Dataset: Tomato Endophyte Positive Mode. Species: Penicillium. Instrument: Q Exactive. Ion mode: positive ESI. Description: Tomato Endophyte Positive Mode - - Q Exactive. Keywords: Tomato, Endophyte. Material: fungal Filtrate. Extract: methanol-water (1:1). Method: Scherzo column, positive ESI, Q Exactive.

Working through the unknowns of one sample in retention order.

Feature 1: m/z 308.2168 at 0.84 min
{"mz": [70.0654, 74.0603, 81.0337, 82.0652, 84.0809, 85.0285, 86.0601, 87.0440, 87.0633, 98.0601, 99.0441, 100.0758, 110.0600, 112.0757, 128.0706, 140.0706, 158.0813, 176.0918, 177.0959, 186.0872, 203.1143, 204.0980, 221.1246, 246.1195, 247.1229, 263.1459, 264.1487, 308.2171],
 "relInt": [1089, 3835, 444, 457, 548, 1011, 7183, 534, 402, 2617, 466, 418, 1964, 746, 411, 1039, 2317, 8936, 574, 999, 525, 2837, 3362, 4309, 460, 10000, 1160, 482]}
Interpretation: Low-mass fragments fit 98.0601 C5H8NO+, 87.0440 C4H7O2+, 86.0601 C4H8NO+, 85.0285 C4H5O2+, 84.0809 C5H10N+, 74.0603 C3H8NO+, 70.0654 C4H8N+. Formula: undetermined. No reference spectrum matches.

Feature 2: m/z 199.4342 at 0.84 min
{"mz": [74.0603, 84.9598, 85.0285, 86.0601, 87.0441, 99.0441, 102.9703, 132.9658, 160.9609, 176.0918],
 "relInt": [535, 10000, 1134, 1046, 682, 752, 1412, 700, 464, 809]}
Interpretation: Formula: undetermined. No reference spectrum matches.

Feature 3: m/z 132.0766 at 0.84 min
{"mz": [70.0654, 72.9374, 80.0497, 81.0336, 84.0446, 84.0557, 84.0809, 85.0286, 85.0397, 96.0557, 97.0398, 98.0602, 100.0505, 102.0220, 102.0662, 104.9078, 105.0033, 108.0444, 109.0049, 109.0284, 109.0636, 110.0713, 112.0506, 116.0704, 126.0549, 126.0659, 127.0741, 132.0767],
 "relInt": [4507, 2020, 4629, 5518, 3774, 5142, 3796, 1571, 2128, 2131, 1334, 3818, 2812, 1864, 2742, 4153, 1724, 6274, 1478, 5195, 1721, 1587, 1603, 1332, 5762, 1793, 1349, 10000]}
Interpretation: Mass differences fit CH2O to 102.0662, CH4O to 100.0505, H2O + NH3 to 97.0398, 2 H2O to 96.0557. Low-mass fragments fit 102.0662 C3H8N3O+, 100.0505 C3H6N3O+, 85.0397 C3H5N2O+, 85.0286 C4H5O2+, 84.0809 C5H10N+, 84.0557 C3H6N3+, 84.0446 C4H6NO+, 80.0497 C5H6N+. Commonly read as 84.0809 (lysine or pipecolate immonium), 84.0446 (glutamate or glutamine fragment), though other structures fit. Formula: undetermined. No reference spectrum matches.

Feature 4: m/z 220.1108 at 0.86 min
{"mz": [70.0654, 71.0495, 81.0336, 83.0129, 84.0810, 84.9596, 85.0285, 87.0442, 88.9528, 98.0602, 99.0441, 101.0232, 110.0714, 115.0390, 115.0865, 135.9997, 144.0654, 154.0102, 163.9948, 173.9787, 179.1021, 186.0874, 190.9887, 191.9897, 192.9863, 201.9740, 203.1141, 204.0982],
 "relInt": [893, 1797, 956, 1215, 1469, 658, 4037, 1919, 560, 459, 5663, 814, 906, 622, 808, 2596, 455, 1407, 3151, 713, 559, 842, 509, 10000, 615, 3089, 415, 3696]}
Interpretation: Low-mass fragments fit 115.0865 C5H11N2O+, 99.0441 C5H7O2+, 87.0442 C4H7O2+, 85.0285 C4H5O2+, 84.0810 C5H10N+, 71.0495 C4H7O+, 70.0654 C4H8N+. Formula: undetermined. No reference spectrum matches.

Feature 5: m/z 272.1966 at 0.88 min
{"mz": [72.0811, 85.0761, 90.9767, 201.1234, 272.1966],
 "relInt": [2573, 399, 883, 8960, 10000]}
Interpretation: Formula candidates: C13H26N3O3+ 0.84. If right, neutral C13H25N3O3, [M+H]+. If C13H26N3O3+: fragment formulas: 201.1234 C9H17N2O3+, 85.0761 C4H9N2+, 72.0811 C4H10N+. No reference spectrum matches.

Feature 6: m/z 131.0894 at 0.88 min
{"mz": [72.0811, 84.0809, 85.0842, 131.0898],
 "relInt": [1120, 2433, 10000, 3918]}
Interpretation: The ion is C6H12NO2+. What was isolated is the M+1 isotope of that ion.

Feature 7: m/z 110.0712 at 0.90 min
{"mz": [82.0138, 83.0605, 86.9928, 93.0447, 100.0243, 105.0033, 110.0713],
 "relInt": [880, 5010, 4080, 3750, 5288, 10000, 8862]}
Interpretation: The ion is C5H8N3+. Possibly formed in the source. Much of the strong signal is not assigned to this ion.

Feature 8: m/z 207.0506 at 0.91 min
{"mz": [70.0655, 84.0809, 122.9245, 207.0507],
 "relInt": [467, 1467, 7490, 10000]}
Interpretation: Formula: undetermined. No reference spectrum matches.

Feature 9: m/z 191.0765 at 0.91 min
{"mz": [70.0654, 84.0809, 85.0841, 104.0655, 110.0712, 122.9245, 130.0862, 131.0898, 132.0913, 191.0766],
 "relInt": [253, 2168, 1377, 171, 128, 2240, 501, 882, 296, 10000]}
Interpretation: Formula: undetermined. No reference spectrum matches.

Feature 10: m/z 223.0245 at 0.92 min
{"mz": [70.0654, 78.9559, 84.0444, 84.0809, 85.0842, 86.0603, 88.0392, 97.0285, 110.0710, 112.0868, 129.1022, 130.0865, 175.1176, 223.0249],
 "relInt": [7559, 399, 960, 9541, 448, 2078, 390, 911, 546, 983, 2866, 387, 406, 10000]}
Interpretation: Low-mass fragments fit 97.0285 C5H5O2+. Formula: undetermined. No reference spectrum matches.

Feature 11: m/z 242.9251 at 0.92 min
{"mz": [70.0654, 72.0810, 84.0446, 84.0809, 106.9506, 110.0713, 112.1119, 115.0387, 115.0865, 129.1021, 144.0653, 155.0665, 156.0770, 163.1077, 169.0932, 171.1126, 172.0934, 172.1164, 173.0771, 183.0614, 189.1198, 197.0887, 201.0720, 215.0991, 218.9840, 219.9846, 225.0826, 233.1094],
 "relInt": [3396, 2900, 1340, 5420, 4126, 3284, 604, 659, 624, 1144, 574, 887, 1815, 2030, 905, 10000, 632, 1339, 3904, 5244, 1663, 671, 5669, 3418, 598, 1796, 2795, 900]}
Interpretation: Formula: undetermined. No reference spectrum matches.

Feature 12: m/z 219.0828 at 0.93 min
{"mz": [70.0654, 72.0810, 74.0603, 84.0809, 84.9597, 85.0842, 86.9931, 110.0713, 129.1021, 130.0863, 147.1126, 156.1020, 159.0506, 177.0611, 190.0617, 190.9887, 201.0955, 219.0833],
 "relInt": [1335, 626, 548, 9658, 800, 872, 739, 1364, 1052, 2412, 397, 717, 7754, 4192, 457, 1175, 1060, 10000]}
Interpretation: Formula: undetermined. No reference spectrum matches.

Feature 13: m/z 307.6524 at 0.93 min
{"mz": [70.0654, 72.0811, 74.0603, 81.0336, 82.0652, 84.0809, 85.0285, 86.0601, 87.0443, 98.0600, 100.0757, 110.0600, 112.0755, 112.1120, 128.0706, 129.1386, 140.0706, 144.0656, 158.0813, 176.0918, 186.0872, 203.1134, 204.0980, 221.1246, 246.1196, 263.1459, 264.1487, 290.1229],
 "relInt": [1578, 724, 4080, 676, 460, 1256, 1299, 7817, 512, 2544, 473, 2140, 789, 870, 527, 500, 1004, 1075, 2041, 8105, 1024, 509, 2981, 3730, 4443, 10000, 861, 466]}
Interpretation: Low-mass fragments fit 98.0600 C5H8NO+, 87.0443 C4H7O2+, 86.0601 C4H8NO+, 85.0285 C4H5O2+, 84.0809 C5H10N+, 81.0336 C5H5O+, 74.0603 C3H8NO+, 72.0811 C4H10N+, 70.0654 C4H8N+. Commonly read as 70.0654 (proline immonium), though other structures fit. Formula: undetermined. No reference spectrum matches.

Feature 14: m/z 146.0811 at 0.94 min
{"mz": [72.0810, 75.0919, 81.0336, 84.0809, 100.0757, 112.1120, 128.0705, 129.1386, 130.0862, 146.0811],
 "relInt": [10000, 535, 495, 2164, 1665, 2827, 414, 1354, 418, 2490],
 "assignment": ["C4H10N+ (C2H2O3 lost)", "", "C5H5O+ (CH7NO2 lost)", "C5H10N+ (CH2O3 lost)", "C5H10NO+ (CH2O2 lost)", "", "C6H10NO2+ (H2O lost)", "", "", "precursor"]}
Interpretation: The ion is C6H12NO3+. A better scan would help confirm this. Estimated probability 0.98.

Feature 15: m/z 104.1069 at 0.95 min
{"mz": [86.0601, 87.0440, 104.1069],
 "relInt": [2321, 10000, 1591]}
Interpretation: The ion is C5H14NO+. A better scan would help confirm this. Much of the strong signal is not assigned to this ion.

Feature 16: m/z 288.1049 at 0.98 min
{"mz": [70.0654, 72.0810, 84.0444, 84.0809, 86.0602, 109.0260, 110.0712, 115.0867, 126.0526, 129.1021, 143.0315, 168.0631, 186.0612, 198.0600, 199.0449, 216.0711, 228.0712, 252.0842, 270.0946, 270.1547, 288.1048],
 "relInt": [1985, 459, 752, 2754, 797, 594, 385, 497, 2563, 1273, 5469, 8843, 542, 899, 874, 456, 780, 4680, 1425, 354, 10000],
 "assignment": ["C4H8N+", "C4H10N+", "C4H6NO+", "C5H10N+", "C4H8NO+", "C4H6NaO2+", "", "", "C4H9NNaO2+", "", "C4H8NaO4+", "C6H11NNaO3+", "C4H12NO7+", "C5H12NO7+ (C5H7Na lost)", "", "", "", "", "C10H17NNaO6+ (H2O lost)", "", "precursor"]}
Interpretation: Ion C10H19NNaO7+, likely [M+Na]+ of C10H19NO7; structure open. Estimated probability 0.72.

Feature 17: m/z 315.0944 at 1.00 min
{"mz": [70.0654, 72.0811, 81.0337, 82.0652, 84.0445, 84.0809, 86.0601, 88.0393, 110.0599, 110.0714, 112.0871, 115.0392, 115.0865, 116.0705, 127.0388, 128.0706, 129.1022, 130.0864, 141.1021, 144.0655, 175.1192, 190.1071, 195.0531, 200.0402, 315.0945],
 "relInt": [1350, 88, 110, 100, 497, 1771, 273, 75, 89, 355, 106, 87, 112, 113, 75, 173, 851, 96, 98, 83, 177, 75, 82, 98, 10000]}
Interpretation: Low-mass fragments fit 141.1021 C7H13N2O+, 130.0864 C6H12NO2+, 129.1022 C6H13N2O+, 128.0706 C6H10NO2+, 116.0705 C5H10NO2+, 115.0865 C5H11N2O+, 112.0871 C5H10N3+, 110.0714 C5H8N3+, 110.0599 C6H8NO+, 86.0601 C4H8NO+, 84.0809 C5H10N+, 84.0445 C4H6NO+, 82.0652 C5H8N+, 81.0337 C5H5O+, 70.0654 C4H8N+. Commonly read as 110.0714 (histidine immonium), 84.0809 (lysine or pipecolate immonium), 84.0445 (glutamate or glutamine fragment), though other structures fit. Formula candidates: C12H19N4O2S2+ 0.15. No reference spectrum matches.

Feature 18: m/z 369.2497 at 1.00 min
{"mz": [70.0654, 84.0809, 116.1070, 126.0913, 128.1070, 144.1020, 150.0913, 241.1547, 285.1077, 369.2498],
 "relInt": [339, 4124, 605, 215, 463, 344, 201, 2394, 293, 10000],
 "assignment": ["C4H8N+", "C5H10N+", "C6H14NO+", "C7H12NO+", "C7H14NO+", "C7H14NO2+", "C9H12NO+", "C12H21N2O3+", "", "precursor"]}
Interpretation: Tentative composition C18H33N4O4+. Estimated probability 0.66.

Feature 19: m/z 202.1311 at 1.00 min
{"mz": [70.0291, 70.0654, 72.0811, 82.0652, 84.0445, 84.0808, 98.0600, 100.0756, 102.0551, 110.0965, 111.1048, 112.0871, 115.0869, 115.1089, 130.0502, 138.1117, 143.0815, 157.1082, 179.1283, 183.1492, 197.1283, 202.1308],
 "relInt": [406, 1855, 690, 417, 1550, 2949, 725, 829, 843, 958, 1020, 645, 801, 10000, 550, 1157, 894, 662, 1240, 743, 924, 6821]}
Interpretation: Low-mass fragments fit 157.1082 C6H13N4O+, 143.0815 C6H11N2O2+, 130.0502 C5H8NO3+, 115.0869 C5H11N2O+, 112.0871 C5H10N3+, 110.0965 C7H12N+, 84.0808 C5H10N+, 72.0811 C4H10N+, 70.0654 C4H8N+. Commonly read as 84.0808 (lysine or pipecolate immonium), 70.0654 (proline immonium), though other structures fit. Formula: undetermined. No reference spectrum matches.
